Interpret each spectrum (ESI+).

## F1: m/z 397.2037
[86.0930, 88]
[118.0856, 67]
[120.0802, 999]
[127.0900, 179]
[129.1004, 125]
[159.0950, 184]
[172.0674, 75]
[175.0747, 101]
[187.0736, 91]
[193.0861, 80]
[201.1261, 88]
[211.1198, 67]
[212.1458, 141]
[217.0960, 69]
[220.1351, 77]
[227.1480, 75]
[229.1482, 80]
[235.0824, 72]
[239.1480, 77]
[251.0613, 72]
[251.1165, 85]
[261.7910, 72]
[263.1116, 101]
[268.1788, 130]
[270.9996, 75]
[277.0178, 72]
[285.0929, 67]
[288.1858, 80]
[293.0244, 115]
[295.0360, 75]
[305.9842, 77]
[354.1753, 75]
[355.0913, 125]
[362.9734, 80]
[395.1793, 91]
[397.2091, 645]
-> By mass alone: 120.0802 C8H10N+, 118.0856 C5H12NO2+. Commonly read as 120.0802 (phenylalanine immonium), though other structures fit. Formula: undetermined. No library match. It comes off at 2.1 min.

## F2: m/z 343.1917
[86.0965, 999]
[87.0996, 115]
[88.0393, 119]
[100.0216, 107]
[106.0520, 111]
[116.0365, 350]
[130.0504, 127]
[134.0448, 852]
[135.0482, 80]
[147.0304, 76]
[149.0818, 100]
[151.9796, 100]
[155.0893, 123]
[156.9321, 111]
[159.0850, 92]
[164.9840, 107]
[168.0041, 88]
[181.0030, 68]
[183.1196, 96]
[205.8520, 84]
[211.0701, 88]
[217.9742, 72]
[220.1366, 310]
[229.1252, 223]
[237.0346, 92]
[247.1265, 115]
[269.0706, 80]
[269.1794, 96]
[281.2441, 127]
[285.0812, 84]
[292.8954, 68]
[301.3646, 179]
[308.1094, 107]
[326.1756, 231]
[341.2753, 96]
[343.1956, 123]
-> By mass alone: 149.0818 C7H9N4+, 88.0393 C3H6NO2+, 86.0965 C5H12N+. Commonly read as 86.0965 (leucine or isoleucine immonium), though other structures fit. Formula: undetermined. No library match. It comes off at 2.2 min.

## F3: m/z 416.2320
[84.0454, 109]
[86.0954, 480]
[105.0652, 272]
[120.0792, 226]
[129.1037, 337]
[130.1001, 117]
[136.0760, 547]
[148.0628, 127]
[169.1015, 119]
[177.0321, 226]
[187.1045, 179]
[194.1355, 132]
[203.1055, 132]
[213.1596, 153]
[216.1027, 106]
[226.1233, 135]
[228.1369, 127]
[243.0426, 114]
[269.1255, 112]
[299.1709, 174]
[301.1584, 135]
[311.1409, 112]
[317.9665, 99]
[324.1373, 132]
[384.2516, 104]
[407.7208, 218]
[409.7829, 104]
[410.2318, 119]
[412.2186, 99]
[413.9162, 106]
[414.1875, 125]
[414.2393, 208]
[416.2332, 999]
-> By mass alone: 169.1015 C13H13+, 136.0760 C8H10NO+, 105.0652 C3H9N2O2+. Commonly read as 136.0760 (tyrosine immonium), though other structures fit. Formula: undetermined. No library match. It comes off at 1.8 min.

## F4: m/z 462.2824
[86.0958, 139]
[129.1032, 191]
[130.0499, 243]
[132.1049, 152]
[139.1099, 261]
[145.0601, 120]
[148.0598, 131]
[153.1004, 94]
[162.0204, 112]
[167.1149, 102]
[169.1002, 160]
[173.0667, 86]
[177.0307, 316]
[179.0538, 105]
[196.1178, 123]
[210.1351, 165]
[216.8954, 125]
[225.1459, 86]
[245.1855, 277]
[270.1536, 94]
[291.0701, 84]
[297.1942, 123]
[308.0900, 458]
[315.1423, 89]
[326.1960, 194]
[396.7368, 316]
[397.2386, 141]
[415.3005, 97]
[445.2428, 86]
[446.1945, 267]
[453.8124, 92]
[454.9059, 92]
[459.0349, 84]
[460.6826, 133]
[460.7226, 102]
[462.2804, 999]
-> By mass alone: 145.0601 C5H9N2O3+, 130.0499 C5H8NO3+, 86.0958 C5H12N+. Commonly read as 86.0958 (leucine or isoleucine immonium), though other structures fit. Formula: undetermined. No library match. It comes off at 2.1 min.

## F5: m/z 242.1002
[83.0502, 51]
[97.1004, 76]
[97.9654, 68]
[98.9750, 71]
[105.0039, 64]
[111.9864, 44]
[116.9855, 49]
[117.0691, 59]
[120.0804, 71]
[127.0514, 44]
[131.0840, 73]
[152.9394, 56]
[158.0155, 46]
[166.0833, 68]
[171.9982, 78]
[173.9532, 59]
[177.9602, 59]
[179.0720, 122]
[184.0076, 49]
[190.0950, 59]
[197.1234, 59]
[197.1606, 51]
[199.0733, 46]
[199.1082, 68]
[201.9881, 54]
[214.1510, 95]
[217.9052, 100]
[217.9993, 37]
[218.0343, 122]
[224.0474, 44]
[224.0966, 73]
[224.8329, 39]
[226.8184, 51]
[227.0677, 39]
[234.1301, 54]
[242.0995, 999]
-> The ion is C9H17NNaO5+. This ion alone may not settle the call. It comes off at 1.7 min.

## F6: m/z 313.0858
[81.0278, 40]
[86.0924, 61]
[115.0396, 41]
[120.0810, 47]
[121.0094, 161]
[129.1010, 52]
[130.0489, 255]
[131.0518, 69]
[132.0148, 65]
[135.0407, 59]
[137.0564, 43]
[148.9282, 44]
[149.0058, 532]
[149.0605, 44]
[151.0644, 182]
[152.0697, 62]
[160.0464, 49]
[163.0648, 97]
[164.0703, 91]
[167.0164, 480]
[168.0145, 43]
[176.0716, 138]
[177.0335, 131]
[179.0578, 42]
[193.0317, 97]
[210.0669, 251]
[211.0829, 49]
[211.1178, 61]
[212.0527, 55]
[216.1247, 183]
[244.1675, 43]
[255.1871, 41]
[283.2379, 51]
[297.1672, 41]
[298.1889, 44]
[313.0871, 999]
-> By mass alone: 120.0810 C8H10N+. Formula: undetermined. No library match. It comes off at 1.9 min.

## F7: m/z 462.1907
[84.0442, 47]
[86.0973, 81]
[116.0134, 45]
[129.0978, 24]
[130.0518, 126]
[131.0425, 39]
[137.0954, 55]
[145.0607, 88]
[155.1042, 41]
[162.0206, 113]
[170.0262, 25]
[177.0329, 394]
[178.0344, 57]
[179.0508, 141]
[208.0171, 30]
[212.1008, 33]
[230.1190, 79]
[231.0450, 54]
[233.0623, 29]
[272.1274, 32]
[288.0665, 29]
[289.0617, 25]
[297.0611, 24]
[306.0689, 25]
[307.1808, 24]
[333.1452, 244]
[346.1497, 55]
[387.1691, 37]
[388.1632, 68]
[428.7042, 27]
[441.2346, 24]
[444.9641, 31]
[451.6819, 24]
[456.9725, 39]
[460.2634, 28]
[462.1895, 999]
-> Ion C19H32N3O8S+, likely [M+H]+ of C19H31N3O8S; structure open. (p = 0.71). It comes off at 2.3 min.
Assigned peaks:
- 84.0442: C4H6NO+
- 130.0518: C8H6N2+•
- 137.0954: C9H13O+
- 145.0607: C5H9N2O3+
- 170.0262: C7H8NO2S+
- 179.0508: C8H9N3S+•
- 208.0171: C8H6N3O2S+
- 231.0450: C11H9N3OS+•
- 233.0623: C13H13O2S+
- 297.0611: C13H13O8+
- 333.1452: C17H21N2O5+
- 346.1497: C15H24NO8+
- 462.1895: C19H32N3O8S+ precursor
Ranked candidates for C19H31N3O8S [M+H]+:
- 8% CCCCCC(=O)C(CC=O)SCC(NC(=O)CCC(N)C(=O)O)C(=O)NCC(=O)O (in silico)
- 3% CCCCCC1OC(=O)CC1SCC(NC(=O)CCC(N)C(=O)O)C(=O)NCC(=O)O (in silico)
- 89% none of these

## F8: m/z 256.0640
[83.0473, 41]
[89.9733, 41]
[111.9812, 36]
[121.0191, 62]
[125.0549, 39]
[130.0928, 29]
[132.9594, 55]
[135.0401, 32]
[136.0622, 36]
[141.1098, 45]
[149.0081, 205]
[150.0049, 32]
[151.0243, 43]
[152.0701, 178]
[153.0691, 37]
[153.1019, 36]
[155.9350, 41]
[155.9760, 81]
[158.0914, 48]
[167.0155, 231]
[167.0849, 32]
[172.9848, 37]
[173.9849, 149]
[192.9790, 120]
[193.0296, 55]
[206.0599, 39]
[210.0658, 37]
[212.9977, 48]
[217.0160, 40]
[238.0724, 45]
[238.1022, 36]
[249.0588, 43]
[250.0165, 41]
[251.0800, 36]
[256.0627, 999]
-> Best ion formula, uncertain: C11H14NO4S+. It comes off at 1.7 min.

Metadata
Sample origin: Mus musculus
Instrument: Bruker impact HD (Q-TOF)
Preparation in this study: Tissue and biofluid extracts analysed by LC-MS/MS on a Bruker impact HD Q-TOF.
Run details: time: embryonic day 17.5
Dataset: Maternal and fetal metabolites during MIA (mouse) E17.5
Keywords: Microbiome, pregnancy, fetomaternal
